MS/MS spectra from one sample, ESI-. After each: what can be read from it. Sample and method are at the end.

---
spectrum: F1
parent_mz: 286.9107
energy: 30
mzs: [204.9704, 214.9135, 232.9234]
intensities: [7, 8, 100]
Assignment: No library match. Candidate ion formulas, none certain: C10H5BrClO3- (score 0.54, explains 55%). If right, neutral C10H6BrClO3, [M-H]-. It comes off at 128 s.

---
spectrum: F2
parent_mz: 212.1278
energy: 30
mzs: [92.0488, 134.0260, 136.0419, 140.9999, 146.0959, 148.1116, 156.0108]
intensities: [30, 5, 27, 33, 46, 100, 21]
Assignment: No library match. Formula: undetermined. Losses from the precursor: CH2O2 + H2O to 148.1116. The spectrum may be mixed. It comes off at 128 s.

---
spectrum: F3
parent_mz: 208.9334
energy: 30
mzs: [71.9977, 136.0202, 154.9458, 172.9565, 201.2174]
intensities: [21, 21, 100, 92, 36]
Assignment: Best ion formula, uncertain: C7H4Cl3O-. This scan alone may not settle the call. It comes off at 129 s.

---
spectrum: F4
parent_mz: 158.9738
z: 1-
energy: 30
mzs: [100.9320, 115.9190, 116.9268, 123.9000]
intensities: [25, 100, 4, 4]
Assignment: Reads as inorganic or metal-containing ion. It comes off at 129 s.

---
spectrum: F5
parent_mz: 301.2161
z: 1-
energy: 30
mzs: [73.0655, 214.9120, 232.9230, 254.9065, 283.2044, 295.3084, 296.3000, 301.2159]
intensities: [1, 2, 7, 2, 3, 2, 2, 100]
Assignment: The ion is C20H29O2-. This scan alone may not settle the call. It comes off at 130 s.

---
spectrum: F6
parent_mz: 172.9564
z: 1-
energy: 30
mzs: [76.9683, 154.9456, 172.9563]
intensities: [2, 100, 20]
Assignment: Best ion formula, uncertain: C7H3Cl2O-. May be an in-source fragment. It comes off at 130 s.

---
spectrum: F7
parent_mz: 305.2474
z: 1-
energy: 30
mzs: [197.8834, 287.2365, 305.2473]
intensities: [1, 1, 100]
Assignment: C20H33O2-; most likely C20H34O2 as [M-H]-. No structure assigned. This scan alone may not settle the call. It comes off at 131 s.

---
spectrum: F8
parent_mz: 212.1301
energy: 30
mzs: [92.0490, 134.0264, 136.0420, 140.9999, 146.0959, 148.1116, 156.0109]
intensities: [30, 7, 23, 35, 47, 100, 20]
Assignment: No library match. Formula: undetermined. The spectrum may be mixed. It comes off at 132 s.

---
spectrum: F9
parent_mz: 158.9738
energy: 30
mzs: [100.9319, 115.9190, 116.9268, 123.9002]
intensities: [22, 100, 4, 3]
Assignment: Reads as inorganic or metal-containing ion. It comes off at 132 s.

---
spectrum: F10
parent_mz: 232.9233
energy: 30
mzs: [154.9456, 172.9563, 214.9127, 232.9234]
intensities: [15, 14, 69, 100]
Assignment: Reads as inorganic or metal-containing ion. It comes off at 134 s.

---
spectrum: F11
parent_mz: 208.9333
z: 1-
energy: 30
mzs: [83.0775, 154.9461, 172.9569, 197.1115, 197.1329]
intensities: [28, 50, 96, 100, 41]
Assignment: The ion is C7H4Cl3O-. This scan alone may not settle the call. It comes off at 134 s.

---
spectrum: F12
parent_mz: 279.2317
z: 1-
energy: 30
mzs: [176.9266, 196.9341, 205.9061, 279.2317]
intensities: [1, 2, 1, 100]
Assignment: Best ion formula, uncertain: C18H31O2-. It comes off at 135 s.

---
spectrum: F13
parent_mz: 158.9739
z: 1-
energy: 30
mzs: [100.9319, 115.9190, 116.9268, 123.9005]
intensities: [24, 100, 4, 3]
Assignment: Reads as inorganic or metal-containing ion. It comes off at 135 s.

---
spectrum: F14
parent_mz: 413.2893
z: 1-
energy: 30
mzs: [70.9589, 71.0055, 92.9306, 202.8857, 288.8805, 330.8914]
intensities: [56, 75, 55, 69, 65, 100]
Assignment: Best ion formula, uncertain: C23H41O6-. This scan alone may not settle the call. Some main peaks are unassigned, so the spectrum may be mixed. It comes off at 135 s.

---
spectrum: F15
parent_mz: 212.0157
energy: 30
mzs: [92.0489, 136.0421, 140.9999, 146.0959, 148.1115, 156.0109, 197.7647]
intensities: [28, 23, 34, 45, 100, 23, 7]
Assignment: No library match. Formula: undetermined. The spectrum may be mixed. It comes off at 136 s.

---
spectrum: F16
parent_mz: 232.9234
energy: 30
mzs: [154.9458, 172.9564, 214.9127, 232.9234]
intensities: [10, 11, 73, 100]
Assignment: Reads as inorganic or metal-containing ion. It comes off at 136 s.

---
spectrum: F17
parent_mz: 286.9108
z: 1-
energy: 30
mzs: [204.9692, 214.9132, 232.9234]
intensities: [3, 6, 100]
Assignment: Reads as metal adduct ion. It comes off at 136 s.

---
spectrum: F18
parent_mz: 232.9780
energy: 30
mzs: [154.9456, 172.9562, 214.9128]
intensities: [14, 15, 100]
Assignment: Reads as inorganic or metal-containing ion. The spectrum may be mixed. It comes off at 137 s.

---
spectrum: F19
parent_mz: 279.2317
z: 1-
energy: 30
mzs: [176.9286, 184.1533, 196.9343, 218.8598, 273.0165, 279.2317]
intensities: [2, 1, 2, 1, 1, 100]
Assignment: Best ion formula, uncertain: C18H31O2-. It comes off at 137 s.

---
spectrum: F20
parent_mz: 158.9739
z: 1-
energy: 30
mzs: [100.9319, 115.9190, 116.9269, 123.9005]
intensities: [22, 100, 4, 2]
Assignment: Reads as inorganic or metal-containing ion. It comes off at 138 s.

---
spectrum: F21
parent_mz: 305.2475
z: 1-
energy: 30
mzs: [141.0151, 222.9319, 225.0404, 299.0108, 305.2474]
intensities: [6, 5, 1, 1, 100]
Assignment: The ion is C20H33O2-. It comes off at 138 s.

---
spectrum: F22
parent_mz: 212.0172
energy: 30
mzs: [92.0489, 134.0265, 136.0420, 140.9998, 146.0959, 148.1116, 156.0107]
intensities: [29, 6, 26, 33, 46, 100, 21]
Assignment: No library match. Formula: undetermined. The spectrum may be mixed. It comes off at 139 s.

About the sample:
Instrument: Thermo Q Exactive Plus Orbitrap
Method: CSH, negative mode
Run type: pooled QC
Sample metadata: material: Jejunum
Study: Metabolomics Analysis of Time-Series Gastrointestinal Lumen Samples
